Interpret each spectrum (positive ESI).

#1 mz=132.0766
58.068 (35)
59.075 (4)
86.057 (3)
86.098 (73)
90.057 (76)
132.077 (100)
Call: Tentative composition C4H10N3O2+. The call may need more than this one scan. tR 22 s.

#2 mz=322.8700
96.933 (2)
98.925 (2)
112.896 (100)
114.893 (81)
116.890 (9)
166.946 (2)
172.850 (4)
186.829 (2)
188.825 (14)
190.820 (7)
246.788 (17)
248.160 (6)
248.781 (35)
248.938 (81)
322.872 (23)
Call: Likely inorganic or metal-containing ion. tR 23 s.

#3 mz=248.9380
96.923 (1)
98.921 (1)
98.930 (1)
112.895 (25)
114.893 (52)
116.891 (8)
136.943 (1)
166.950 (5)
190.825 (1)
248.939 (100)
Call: Likely inorganic or metal-containing ion. tR 22 s.

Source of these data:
Sample origin: Mus musculus
Sample: health: diabetic; material: Kidney; method: positive ion mode; genotype: db/db diabetic
Study: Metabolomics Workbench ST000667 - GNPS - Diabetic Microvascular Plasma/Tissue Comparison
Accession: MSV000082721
